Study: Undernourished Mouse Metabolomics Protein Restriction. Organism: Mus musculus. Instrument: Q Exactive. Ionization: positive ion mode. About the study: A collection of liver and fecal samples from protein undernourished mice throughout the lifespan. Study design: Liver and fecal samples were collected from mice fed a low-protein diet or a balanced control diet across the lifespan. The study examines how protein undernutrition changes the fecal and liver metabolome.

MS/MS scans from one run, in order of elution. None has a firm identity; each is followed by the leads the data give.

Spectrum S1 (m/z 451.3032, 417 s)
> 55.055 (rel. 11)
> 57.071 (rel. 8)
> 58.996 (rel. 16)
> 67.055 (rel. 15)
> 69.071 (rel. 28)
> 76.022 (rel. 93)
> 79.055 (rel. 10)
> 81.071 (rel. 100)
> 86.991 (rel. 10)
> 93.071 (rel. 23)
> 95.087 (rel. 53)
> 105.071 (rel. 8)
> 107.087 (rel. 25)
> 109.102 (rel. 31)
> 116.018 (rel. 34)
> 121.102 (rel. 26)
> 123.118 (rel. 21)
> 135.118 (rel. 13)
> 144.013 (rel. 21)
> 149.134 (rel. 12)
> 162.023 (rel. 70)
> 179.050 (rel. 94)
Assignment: Low-mass fragments fit 123.118 C9H15+, 121.102 C9H13+, 109.102 C8H13+, 107.087 C8H11+, 95.087 C7H11+, 93.071 C7H9+, 81.071 C6H9+, 69.071 C5H9+.

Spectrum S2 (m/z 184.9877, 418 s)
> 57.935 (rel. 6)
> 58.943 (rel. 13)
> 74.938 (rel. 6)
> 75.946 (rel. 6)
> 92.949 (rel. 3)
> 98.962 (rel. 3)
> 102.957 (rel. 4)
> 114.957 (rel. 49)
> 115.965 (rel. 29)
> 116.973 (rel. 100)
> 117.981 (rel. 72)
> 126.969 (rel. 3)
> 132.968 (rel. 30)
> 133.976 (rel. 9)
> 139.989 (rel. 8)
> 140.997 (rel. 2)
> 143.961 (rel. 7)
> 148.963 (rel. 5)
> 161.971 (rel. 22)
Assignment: Reads as inorganic or metal-containing ion. (p = 0.80)

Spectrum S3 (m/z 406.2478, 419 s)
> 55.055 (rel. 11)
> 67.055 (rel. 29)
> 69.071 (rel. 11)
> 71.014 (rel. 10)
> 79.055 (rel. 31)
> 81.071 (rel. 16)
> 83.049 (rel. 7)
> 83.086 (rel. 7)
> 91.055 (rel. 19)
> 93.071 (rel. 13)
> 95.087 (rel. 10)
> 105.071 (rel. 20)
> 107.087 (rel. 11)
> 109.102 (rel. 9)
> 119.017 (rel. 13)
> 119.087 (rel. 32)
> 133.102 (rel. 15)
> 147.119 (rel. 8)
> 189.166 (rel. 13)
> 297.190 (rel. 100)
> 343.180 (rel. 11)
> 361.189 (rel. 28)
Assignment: Losses from the precursor: C2H7N to 361.189. Tentative composition C19H36NO8+. The call may need more than this one scan. (p = 0.54)

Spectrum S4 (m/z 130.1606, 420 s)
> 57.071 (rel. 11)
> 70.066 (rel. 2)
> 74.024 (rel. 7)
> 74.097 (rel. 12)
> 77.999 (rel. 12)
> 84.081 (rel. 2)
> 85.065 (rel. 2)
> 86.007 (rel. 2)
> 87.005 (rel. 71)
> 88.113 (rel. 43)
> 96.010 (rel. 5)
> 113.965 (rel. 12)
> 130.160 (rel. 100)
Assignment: Losses from the precursor: C3H6 to 88.113, C4H8 to 74.097. Composition C8H20N+; not identified further. This scan alone may not settle the call.

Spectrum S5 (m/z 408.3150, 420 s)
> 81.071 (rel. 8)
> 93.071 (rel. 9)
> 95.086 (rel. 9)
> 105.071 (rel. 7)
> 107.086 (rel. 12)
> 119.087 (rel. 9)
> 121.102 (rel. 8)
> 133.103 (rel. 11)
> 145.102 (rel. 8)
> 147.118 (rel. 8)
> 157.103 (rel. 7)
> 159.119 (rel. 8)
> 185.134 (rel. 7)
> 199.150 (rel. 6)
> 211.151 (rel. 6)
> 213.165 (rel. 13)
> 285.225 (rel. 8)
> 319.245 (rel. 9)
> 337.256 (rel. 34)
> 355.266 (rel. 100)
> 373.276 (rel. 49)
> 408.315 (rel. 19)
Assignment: Losses from the precursor: H2O + NH3 to 373.276. Tentatively 7alpha-hydroxy-3-oxo-5beta-cholan-24-oate, CC(CCC(=O)O)C1CCC2C3C(O)CC4CC(=O)CCC4(C)C3CCC12C or a related isomer (C24H38O4, [M+NH4]+). (p = 0.67).
Structure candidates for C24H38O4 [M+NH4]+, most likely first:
- Apocholic acid, CC(CCC(=O)O)C1CCC2=C3CCC4CC(O)CCC4(C)C3CC(O)C21C (0.30)
- 7alpha-hydroxy-3-oxo-5beta-cholan-24-oate, CC(CCC(=O)O)C1CCC2C3C(O)CC4CC(=O)CCC4(C)C3CCC12C (0.12)
- other (0.58)

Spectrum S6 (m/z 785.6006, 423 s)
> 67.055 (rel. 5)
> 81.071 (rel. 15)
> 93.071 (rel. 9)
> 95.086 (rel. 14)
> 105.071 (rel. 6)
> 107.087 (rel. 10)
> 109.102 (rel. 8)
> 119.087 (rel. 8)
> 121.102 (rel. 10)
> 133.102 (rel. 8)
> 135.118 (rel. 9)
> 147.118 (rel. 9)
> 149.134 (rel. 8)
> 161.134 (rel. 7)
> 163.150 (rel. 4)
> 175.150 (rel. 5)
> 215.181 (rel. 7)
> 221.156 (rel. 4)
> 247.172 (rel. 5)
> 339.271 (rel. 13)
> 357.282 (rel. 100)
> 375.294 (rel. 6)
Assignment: Tentative composition C48H81O8+. This scan alone may not settle the call. (p = 0.69)

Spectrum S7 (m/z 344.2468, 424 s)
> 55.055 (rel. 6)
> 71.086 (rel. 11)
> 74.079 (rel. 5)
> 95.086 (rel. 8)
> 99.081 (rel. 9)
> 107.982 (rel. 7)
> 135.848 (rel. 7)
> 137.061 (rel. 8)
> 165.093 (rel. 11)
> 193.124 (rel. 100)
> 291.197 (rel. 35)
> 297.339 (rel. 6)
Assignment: Tentative composition C18H34NO5+. Some main peaks are unassigned, so the spectrum may be mixed.

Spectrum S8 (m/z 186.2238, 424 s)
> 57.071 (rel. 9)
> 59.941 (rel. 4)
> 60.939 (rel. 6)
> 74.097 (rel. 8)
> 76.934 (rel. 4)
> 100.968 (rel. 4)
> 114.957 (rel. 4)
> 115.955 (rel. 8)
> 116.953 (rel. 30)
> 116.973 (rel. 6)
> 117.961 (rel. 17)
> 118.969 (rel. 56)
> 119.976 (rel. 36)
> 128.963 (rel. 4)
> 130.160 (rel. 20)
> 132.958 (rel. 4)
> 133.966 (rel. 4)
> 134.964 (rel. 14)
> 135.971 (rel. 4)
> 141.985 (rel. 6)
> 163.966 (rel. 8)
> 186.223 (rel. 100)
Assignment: Losses from the precursor: C4H8 to 130.160. Composition C12H28N+; not identified further. This scan alone may not settle the call. Some main peaks are unassigned, so the spectrum may be mixed.

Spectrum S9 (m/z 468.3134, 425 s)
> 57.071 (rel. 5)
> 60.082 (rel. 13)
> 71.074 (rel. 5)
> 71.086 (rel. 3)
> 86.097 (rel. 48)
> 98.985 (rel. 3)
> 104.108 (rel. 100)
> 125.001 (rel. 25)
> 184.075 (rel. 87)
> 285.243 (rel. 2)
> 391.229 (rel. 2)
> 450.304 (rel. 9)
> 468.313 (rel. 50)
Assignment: Tentative composition C22H47NO7P+. This scan alone may not settle the call. (p = 0.88)

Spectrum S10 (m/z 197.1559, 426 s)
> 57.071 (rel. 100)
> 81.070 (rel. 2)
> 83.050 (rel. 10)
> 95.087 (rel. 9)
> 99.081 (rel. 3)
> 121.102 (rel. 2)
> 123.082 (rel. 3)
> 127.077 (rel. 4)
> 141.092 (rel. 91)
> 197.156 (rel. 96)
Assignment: Losses from the precursor: C4H8 to 141.092. Likely formula C12H20O2 ([M+H]+, ion C12H21O2+). This scan alone may not settle the call. (p = 0.75).
Structure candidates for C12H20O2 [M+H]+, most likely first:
- 2-tert-butyl-5,5-dimethylcyclohexane-1,3-dione, CC1(C)CC(=O)C(C(C)(C)C)C(=O)C1 (0.32)
- 5,5-dimethyl-3-(2-methylpropoxy)cyclohex-2-en-1-one, CC(C)COC1=CC(=O)CC(C)(C)C1 (0.04)
- other (0.64)

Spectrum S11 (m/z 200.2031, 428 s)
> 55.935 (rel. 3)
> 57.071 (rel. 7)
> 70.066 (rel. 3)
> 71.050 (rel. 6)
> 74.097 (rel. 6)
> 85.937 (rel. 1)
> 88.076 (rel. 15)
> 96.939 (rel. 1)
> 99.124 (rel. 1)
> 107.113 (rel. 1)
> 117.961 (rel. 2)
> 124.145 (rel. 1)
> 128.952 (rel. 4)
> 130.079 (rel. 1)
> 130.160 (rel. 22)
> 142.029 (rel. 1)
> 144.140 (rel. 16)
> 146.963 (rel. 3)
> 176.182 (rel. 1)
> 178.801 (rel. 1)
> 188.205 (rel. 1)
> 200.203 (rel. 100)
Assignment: Losses from the precursor: C4H8 to 144.140. Likely formula C12H25NO ([M+H]+, ion C12H26NO+). This scan alone may not settle the call. (p = 0.87).
Structure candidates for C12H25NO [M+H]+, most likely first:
- N,N-dibutylbutanamide, CCCCN(CCCC)C(=O)CCC (0.39)
- other (0.61)

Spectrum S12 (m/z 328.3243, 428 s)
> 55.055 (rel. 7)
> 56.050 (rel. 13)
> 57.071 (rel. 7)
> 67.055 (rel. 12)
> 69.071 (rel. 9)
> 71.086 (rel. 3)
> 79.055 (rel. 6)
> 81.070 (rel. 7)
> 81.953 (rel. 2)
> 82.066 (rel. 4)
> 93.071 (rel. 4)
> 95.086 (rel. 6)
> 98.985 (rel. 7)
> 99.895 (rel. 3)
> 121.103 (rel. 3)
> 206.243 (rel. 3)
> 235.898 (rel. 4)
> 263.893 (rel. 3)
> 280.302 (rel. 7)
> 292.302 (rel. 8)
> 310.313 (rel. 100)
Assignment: Losses from the precursor: H2O to 310.313. Likely formula C20H41NO2 ([M+H]+, ion C20H42NO2+). This scan alone may not settle the call. (p = 0.85)

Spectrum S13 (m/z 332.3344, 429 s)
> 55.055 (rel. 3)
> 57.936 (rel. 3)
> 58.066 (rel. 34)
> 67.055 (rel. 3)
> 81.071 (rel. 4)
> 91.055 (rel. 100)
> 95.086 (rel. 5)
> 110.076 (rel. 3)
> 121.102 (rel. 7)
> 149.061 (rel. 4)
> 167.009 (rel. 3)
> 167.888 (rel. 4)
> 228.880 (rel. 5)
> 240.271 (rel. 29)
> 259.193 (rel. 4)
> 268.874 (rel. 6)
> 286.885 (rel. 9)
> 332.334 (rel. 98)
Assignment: Tentatively dodecyl-[(4-ethylphenyl)methyl]-dimethylazanium, CCCCCCCCCCCC[N+](C)(C)Cc1ccc(CC)cc1 or a related isomer (C23H42N, [M]+). This scan alone may not settle the call. (p = 0.65).
Structure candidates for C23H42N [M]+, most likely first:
- dodecyl-[(4-ethylphenyl)methyl]-dimethylazanium, CCCCCCCCCCCC[N+](C)(C)Cc1ccc(CC)cc1 (0.65)
- other (0.35)

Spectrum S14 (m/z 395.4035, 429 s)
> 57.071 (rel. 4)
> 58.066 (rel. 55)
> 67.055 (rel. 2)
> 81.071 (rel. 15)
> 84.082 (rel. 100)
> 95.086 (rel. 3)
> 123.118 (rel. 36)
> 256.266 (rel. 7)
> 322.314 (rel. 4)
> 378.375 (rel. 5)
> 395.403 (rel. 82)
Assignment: Tentatively N-(2,2,6,6-tetramethylpiperidin-4-yl)hexadecanamide, CCCCCCCCCCCCCCCC(=O)NC1CC(C)(C)NC(C)(C)C1 or a related isomer (C25H50N2O, [M+H]+). This scan alone may not settle the call. (p = 0.61).
Structure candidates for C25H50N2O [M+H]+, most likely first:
- N-(2,2,6,6-tetramethylpiperidin-4-yl)hexadecanamide, CCCCCCCCCCCCCCCC(=O)NC1CC(C)(C)NC(C)(C)C1 (0.61)
- other (0.39)

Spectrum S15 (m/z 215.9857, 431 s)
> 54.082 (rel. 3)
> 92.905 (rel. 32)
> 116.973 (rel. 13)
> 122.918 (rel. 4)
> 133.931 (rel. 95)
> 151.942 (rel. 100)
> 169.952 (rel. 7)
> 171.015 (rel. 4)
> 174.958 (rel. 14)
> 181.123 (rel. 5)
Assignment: Reads as inorganic or metal-containing ion. (p = 0.80)

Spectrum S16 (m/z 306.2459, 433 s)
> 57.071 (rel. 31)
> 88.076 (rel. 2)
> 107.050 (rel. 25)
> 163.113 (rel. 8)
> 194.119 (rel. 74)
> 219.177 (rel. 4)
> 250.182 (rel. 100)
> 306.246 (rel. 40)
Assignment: Losses from the precursor: C4H8 to 250.182. Tentative composition C16H36NO2S+. (p = 0.59)

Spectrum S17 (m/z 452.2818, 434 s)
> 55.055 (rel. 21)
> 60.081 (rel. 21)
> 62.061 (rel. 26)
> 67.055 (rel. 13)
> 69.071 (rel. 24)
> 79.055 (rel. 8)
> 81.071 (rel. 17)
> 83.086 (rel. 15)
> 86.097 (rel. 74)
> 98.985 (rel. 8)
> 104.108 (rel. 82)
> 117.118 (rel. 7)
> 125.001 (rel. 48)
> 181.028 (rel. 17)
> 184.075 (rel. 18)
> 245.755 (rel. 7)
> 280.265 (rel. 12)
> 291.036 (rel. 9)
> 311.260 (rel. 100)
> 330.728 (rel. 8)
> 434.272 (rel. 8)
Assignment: Losses from the precursor: C2H8NO4P to 311.260. Composition C21H43NO7P+; not identified further. This scan alone may not settle the call. (p = 0.94)

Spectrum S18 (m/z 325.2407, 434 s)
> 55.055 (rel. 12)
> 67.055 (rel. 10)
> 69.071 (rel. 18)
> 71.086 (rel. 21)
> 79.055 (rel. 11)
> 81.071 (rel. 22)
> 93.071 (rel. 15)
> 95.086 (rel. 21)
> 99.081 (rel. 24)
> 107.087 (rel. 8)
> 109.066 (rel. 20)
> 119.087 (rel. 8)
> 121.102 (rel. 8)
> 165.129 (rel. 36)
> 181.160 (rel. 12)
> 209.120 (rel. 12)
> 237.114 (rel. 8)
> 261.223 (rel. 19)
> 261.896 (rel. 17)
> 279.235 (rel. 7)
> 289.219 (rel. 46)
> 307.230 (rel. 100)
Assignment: Losses from the precursor: H2O to 307.230, 2 H2O to 289.219, CH2O2 + H2O to 261.223. Tentative composition C19H33O4+. This scan alone may not settle the call. (p = 0.85)

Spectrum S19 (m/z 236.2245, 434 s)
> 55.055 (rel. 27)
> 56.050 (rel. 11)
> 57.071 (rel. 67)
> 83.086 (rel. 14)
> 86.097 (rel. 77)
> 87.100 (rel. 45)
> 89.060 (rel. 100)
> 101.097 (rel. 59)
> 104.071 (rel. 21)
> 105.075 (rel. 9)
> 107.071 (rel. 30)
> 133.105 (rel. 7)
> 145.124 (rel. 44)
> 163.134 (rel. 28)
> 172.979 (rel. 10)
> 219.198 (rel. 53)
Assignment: Losses from the precursor: NH3 to 219.198. Tentative composition C12H30NO3+. This scan alone may not settle the call. (p = 0.55)

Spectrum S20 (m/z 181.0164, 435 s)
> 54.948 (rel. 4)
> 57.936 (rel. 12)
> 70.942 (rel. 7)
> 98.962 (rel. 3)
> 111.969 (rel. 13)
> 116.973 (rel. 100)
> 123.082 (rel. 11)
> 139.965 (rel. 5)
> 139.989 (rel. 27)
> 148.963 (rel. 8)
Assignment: Reads as inorganic or metal-containing ion. (p = 0.80)

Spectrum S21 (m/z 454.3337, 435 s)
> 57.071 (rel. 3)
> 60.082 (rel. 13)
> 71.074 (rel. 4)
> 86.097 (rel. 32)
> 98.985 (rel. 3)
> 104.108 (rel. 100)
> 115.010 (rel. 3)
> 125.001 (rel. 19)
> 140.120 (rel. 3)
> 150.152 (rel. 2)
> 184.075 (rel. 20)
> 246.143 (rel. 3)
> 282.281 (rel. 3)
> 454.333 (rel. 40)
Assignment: Probably LPC O-14:0, C22H48NO6P, as [M+H]+. This scan alone may not settle the call. (p = 0.73)

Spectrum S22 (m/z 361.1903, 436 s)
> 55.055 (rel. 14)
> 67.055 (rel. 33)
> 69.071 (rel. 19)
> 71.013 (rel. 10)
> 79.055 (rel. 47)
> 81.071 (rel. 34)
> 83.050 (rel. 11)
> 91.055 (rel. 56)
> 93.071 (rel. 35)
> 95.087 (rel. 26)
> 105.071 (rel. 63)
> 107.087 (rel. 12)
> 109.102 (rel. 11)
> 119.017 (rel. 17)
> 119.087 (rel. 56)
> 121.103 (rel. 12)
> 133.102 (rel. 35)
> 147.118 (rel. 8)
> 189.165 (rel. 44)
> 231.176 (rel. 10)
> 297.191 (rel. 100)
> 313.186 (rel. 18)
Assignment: Losses from the precursor: CH4S to 313.186. Low-mass fragments fit 107.087 C8H11+, 95.087 C7H11+, 93.071 C7H9+, 81.071 C6H9+, 79.055 C6H7+, 69.071 C5H9+, 67.055 C5H7+, 55.055 C4H7+. Formula candidates: C17H29O8+, score 0.16.
